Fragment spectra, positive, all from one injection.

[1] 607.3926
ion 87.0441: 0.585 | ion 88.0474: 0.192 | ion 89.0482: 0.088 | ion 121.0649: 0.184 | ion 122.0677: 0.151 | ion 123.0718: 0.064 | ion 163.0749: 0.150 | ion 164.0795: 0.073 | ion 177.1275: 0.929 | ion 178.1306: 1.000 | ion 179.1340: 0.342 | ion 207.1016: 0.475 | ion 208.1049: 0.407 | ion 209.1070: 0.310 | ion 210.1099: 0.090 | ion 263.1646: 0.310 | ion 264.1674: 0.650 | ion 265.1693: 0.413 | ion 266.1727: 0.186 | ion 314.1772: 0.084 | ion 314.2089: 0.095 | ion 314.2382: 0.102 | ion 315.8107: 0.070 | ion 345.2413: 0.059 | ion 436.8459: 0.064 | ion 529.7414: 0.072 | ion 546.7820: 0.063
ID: Small ions: 121.0649 C8H9O+, 87.0441 C4H7O2+. Elutes at 635 s.

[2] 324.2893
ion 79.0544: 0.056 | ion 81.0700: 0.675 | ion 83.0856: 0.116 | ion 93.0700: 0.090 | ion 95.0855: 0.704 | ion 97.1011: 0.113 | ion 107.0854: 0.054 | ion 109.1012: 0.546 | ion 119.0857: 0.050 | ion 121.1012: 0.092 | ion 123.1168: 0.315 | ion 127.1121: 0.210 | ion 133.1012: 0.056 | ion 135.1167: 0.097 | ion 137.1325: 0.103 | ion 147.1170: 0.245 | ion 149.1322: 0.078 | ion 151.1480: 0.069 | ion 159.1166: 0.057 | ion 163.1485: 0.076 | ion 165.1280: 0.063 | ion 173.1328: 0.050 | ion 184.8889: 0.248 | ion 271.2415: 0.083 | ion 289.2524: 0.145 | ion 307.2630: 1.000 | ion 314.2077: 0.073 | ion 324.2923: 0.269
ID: C20H38NO2+; most likely C20H34O2 as [M+NH4]+. No structure assigned. Confidence 0.82. Elutes at 631 s.
Assigned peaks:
  79.0544 = C6H7+
  81.0700 = C6H9+
  83.0856 = C6H11+
  93.0700 = C7H9+
  95.0855 = C7H11+
  97.1011 = C7H13+
  107.0854 = C8H11+
  109.1012 = C8H13+
  119.0857 = C9H11+
  121.1012 = C9H13+
  123.1168 = C9H15+
  127.1121 = C8H15O+ (loss of C12H23NO)
  133.1012 = C10H13+ (loss of C10H25NO2)
  135.1167 = C10H15+ (loss of C10H23NO2)
  137.1325 = C10H17+ (loss of C10H21NO2)
  147.1170 = C11H15+ (loss of C9H23NO2)
  149.1322 = C11H17+ (loss of C9H21NO2)
  151.1480 = C11H19+ (loss of C9H19NO2)
  159.1166 = C12H15+ (loss of C8H23NO2)
  163.1485 = C12H19+ (loss of C8H19NO2)
  165.1280 = C11H17O+ (loss of C9H21NO)
  173.1328 = C13H17+ (loss of C7H21NO2)
  271.2415 = C20H31+ (loss of 2 H2O + NH3)
  289.2524 = C20H33O+ (loss of H2O + NH3)
  307.2630 = C20H35O2+ (loss of NH3)
  324.2923 = precursor

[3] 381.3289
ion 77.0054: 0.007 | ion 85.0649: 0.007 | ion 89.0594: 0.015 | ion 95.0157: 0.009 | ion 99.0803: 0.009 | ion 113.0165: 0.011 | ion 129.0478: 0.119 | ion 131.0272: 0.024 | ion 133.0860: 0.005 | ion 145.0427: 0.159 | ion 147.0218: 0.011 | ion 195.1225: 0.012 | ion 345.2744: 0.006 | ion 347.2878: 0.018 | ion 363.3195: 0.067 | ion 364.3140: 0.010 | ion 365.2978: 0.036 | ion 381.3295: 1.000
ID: Losses from the precursor: H2O to 363.3195. Small ions: 99.0803 C6H11O+, 89.0594 C4H9O2+. Elutes at 634 s.

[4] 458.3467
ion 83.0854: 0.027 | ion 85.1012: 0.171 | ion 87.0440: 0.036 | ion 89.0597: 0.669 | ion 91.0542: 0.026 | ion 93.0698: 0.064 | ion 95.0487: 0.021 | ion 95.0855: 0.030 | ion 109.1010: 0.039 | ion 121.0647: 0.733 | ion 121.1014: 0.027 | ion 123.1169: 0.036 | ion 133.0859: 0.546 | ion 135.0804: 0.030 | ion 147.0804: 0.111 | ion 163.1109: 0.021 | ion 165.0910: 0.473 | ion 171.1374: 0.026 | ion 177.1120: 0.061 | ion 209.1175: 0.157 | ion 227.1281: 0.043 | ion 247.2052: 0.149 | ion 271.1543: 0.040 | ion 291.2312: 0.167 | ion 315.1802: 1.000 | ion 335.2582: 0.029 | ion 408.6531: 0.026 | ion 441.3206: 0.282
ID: Tentatively CCCCCCCCCc1ccc(OCCOCCOCCOCCOCCO)cc1 or a related isomer (C25H44O6, [M+NH4]+). Class: Benzene and substituted derivatives. Confidence 0.51. Elutes at 636 s.
Assigned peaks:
  85.1012 = C6H13+
  93.0698 = C7H9+
  121.0647 = C8H9O+
  147.0804 = C10H11O+
  165.0910 = C10H13O2+
  209.1175 = C12H17O3+
  227.1281 = C12H19O4+
  247.2052 = C17H27O+
  315.1802 = C16H27O6+ (loss of C9H21N)
  441.3206 = C25H45O6+ (loss of NH3)
Ranked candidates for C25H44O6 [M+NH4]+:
  0.28 CCCCCCC(C)(C)c1ccc(OCCOCCOCCOCCOCCO)cc1
  0.14 CCCCCCCCCc1ccc(OCCOCCOCCOCCOCCO)cc1
  0.58 none of these

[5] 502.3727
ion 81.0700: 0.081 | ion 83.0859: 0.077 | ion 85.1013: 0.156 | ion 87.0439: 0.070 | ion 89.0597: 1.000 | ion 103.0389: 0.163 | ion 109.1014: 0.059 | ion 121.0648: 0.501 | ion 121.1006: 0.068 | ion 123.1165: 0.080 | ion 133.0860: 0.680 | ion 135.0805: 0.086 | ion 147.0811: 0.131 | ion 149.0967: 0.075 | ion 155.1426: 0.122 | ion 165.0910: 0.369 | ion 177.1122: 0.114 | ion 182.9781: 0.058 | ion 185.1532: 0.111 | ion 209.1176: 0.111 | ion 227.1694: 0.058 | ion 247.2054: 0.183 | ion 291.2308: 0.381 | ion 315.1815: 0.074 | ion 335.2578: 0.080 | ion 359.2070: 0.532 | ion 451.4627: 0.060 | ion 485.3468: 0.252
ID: Tentatively CCCCCCCCCc1ccc(OCCOCCOCCOCCOCCOCCO)cc1 or a related isomer (C27H48O7, [M+NH4]+). Confidence 0.51. Elutes at 636 s.
Assigned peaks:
  81.0700 = C6H9+
  83.0859 = C6H11+
  85.1013 = C6H13+
  87.0439 = C4H7O2+
  103.0389 = C4H7O3+
  109.1014 = C8H13+
  121.0648 = C8H9O+
  121.1006 = C9H13+
  123.1165 = C9H15+
  135.0805 = C9H11O+
  147.0811 = C10H11O+
  149.0967 = C10H13O+
  155.1426 = C10H19O+
  165.0910 = C10H13O2+
  185.1532 = C11H21O2+
  209.1176 = C12H17O3+
  247.2054 = C17H27O+
  315.1815 = C16H27O6+ (loss of C11H25NO)
  359.2070 = C18H31O7+ (loss of C9H21N)
  485.3468 = C27H49O7+ (loss of NH3)
Ranked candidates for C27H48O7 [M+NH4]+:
  0.21 CCCCCCC(C)(C)c1ccc(OCCOCCOCCOCCOCCOCCO)cc1
  0.14 CCCCCCCCCc1ccc(OCCOCCOCCOCCOCCOCCO)cc1
  0.65 none of these

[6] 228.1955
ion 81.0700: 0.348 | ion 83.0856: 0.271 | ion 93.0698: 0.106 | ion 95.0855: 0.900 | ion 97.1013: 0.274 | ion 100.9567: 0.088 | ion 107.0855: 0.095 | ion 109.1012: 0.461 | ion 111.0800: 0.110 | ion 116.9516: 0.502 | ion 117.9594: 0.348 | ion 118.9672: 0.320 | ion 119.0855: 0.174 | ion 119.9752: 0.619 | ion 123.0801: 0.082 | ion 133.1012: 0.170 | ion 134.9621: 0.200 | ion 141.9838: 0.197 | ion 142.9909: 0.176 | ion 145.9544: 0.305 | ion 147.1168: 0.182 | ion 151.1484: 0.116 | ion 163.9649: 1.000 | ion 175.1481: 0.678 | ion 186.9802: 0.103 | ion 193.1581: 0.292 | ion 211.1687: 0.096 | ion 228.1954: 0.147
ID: Composition C13H26NO2+; not identified further. Confidence 0.99. Elutes at 672 s.
Assigned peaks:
  81.0700 = C6H9+ (loss of C7H17NO2)
  83.0856 = C6H11+ (loss of C7H15NO2)
  93.0698 = C7H9+ (loss of C6H17NO2)
  95.0855 = C7H11+ (loss of C6H15NO2)
  97.1013 = C7H13+ (loss of C6H13NO2)
  107.0855 = C8H11+ (loss of C5H15NO2)
  109.1012 = C8H13+ (loss of C5H13NO2)
  111.0800 = C7H11O+ (loss of C6H15NO)
  119.0855 = C9H11+ (loss of C4H15NO2)
  123.0801 = C8H11O+ (loss of C5H15NO)
  133.1012 = C10H13+ (loss of C3H13NO2)
  147.1168 = C11H15+ (loss of C2H11NO2)
  151.1484 = C11H19+ (loss of C2H7NO2)
  175.1481 = C13H19+ (loss of 2 H2O + NH3)
  193.1581 = C13H21O+ (loss of H2O + NH3)
  211.1687 = C13H23O2+ (loss of NH3)
  228.1954 = precursor

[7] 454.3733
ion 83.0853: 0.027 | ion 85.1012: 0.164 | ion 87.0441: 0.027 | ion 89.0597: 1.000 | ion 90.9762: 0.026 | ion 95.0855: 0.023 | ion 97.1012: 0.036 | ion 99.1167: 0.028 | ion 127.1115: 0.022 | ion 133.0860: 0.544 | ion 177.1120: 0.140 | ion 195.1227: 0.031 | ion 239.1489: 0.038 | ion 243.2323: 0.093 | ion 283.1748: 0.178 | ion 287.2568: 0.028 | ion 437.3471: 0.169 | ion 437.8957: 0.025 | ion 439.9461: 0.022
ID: Tentatively CCCCCCCCCCCOCCOCCOCCOCCOCCOCCO or a related isomer (C23H48O7, [M+NH4]+). Class: Organooxygen compounds. Confidence 0.66. Elutes at 631 s.
Assigned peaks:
  85.1012 = C6H13+
  89.0597 = C4H9O2+
  133.0860 = C6H13O3+
  177.1120 = C8H17O4+
  243.2323 = C15H31O2+
  283.1748 = C12H27O7+ (loss of C11H25N)
  437.3471 = C23H49O7+ (loss of NH3)
Ranked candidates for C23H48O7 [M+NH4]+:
  0.66 CCCCCCCCCCCOCCOCCOCCOCCOCCOCCO
  0.34 none of these

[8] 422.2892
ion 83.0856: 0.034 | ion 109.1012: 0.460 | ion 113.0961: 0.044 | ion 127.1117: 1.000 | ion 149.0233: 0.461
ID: Best ion formula, uncertain: C24H40NO5+. Confidence 0.86. Elutes at 652 s.
Assigned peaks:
  109.1012 = C8H13+
  113.0961 = C7H13O+
  127.1117 = C8H15O+
  149.0233 = C8H5O3+

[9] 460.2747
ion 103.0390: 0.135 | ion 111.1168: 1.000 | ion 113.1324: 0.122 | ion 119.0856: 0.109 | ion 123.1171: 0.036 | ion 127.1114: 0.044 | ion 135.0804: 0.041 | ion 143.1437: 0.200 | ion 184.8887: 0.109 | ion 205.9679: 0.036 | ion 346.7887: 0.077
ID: Candidate ion formulas, none certain: C19H42NO11+, score 0.11. Small ions: 119.0856 C9H11+, 113.1324 C8H17+, 111.1168 C8H15+, 103.0390 C4H7O3+. Elutes at 628 s.

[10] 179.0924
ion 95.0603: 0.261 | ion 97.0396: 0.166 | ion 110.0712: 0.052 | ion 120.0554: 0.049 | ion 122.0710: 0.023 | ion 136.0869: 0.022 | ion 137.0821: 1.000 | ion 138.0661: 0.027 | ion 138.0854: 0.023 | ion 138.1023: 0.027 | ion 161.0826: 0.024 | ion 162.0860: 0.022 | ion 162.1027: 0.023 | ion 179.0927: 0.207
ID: C8H11N4O+; most likely C8H10N4O as [M+H]+. No structure assigned. Confidence 0.81. Elutes at 661 s.
Assigned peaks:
  95.0603 = C5H7N2+ (loss of C3H4N2O)
  97.0396 = C4H5N2O+ (loss of C4H6N2)
  110.0712 = C5H8N3+ (loss of C3H3NO)
  120.0554 = C6H6N3+ (loss of C2H5NO)
  137.0821 = C6H9N4+ (loss of C2H2O)
  179.0927 = precursor

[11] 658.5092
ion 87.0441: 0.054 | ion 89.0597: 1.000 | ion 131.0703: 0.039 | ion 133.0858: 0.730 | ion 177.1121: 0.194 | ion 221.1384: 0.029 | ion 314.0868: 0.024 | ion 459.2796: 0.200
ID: C33H72NO11+; most likely C33H68O11 as [M+NH4]+. No structure assigned. Class: Organooxygen compounds. Confidence 0.78. Elutes at 650 s.
Assigned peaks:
  87.0441 = C4H7O2+
  89.0597 = C4H9O2+
  133.0858 = C6H13O3+
  177.1121 = C8H17O4+
  459.2796 = C20H43O11+ (loss of C13H29N)
Ranked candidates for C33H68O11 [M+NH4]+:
  0.23 C13-Alcohol-10-ethoxylate, CCCCCCCCCCCCCOCCOCCOCCOCCOCCOCCOCCOCCOCCOCCO
  0.20 CCCCCCCCCCCC(C)OCCOCCOCCOCCOCCOCCOCCOCCOCCOCCO
  0.05 CC(C)CCCCCCCCCCOCCOCCOCCOCCOCCOCCOCCOCCOCCOCCO
  0.52 none of these

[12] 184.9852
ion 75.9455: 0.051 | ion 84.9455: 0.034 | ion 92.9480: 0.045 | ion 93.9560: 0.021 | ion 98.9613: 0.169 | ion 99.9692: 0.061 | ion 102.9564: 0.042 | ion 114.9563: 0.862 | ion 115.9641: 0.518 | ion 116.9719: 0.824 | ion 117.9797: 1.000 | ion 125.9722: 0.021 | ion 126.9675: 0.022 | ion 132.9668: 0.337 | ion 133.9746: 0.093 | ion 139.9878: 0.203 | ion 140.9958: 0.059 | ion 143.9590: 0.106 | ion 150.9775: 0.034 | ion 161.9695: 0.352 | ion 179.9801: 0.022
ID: Reads as inorganic or metal-containing ion. Confidence 0.80. Elutes at 677 s.

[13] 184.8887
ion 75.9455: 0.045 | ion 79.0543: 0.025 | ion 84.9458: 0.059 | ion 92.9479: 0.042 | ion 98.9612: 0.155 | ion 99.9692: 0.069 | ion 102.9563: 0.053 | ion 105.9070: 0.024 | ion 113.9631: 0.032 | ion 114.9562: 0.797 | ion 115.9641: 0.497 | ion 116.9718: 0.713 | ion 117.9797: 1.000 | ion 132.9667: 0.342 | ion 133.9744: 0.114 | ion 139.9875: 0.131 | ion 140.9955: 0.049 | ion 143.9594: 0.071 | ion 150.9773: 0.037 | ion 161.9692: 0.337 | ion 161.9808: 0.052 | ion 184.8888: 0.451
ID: Reads as inorganic or metal-containing ion. Confidence 0.80. Elutes at 629 s.

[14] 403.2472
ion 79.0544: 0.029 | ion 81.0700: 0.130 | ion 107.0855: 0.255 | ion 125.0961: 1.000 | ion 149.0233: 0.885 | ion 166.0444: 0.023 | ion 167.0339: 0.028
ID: C24H35O5+; most likely C24H34O5 as [M+H]+. No structure assigned. Confidence 0.85. Elutes at 637 s.
Assigned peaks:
  81.0700 = C6H9+
  107.0855 = C8H11+
  125.0961 = C8H13O+
  149.0233 = C8H5O3+

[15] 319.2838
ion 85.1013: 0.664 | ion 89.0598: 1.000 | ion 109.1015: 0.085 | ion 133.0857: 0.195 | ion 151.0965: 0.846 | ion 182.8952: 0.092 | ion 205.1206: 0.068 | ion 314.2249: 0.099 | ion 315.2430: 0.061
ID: [M+H]+ of C18H38O4; probably Triethylene Glycol Monododecyl Ether, CCCCCCCCCCCCOCCOCCOCCO or a near isomer. Confidence 0.87. Elutes at 633 s.
Assigned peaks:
  85.1013 = C6H13+
  109.1015 = C8H13+
  151.0965 = C6H15O4+ (loss of C12H24)
Ranked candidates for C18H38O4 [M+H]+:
  0.47 Triethylene Glycol Monododecyl Ether, CCCCCCCCCCCCOCCOCCOCCO
  0.53 none of these

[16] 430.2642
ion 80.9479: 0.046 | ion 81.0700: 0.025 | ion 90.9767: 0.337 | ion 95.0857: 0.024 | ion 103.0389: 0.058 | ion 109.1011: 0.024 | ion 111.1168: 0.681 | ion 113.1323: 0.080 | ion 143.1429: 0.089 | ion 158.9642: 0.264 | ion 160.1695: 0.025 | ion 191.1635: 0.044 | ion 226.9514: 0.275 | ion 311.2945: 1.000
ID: Small ions: 143.1429 C9H19O+, 113.1323 C8H17+, 111.1168 C8H15+, 103.0389 C4H7O3+. Elutes at 628 s.

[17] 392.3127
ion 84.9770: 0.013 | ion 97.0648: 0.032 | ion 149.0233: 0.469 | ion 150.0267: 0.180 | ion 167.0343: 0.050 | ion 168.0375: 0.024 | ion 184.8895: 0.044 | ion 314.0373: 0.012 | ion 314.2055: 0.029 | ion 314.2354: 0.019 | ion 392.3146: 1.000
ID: Composition C22H43NNaO3+; not identified further. Another ion of the same compound would help confirm this. Elutes at 634 s.

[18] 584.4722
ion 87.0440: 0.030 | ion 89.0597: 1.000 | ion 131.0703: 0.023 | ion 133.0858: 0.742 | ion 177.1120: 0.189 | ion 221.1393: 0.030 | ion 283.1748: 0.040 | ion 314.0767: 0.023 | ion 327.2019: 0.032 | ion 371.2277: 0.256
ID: Tentatively CCCCCCCCCCCCCCOCCOCCOCCOCCOCCOCCOCCOCCO or a related isomer (C30H62O9, [M+NH4]+). Class: Organooxygen compounds. Confidence 0.60. Elutes at 662 s.
Assigned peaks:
  89.0597 = C4H9O2+
  133.0858 = C6H13O3+
  177.1120 = C8H17O4+
  371.2277 = C16H35O9+
Ranked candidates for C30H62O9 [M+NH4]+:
  0.60 CCCCCCCCCCCCCCOCCOCCOCCOCCOCCOCCOCCOCCO
  0.40 none of these

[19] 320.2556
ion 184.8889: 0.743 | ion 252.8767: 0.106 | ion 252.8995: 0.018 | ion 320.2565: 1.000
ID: Composition C18H35NNaO2+; not identified further. Another ion of the same compound would help confirm this. Elutes at 627 s.

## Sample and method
Instrument: Q Exactive
Method: Q Exactive
Run type: blank
Data set: 220420 CCEP2107JA EnvMetabOrbi
Keywords: Ocean
